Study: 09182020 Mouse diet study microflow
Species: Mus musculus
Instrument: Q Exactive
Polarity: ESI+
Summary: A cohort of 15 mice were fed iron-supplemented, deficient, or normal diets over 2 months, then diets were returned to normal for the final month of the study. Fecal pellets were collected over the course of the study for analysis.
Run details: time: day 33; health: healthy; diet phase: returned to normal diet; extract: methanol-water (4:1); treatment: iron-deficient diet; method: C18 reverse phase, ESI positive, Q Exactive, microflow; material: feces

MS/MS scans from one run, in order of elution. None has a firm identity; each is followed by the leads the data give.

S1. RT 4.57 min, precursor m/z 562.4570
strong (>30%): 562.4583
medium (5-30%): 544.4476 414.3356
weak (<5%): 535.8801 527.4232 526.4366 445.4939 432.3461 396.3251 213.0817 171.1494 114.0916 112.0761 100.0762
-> Precursor loses H2O to 544.4476, 2 H2O to 526.4366. C33H60N3O4+; most likely C33H59N3O4 as [M+H]+. No structure assigned. Likely class: Steroids and steroid derivatives.
Possible structures for C33H59N3O4 [M+H]+ (probability): CC(=O)NCCCCNCCCNC(=O)CCC(C)C1CCC2C3CCC4CC(O)CCC4(C)C3CC(O)C12C 0.30 | CC(=O)NCCCCNCCCNC(=O)CCC(C)C1CCC2C3CC(O)C4CC(O)CCC4(C)C3CCC12C 0.13 | N-acetyl-spermidine-CDCA, CC(=O)NCCCCNCCCNC(=O)CCC(C)C1CCC2C3C(O)CC4CC(O)CCC4(C)C3CCC12C 0.12 | not listed 0.45

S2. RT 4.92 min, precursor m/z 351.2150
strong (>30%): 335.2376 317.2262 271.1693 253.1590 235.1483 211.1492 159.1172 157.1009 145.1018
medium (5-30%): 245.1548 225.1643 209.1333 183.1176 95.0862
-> Reads as calcium adduct ion (CaC18H35N2S+).

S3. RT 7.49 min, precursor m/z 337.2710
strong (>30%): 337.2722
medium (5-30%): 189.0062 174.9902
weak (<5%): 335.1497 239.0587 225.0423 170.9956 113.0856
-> Composition C19H38NaO3+; not identified further. This ion alone may not settle the call.
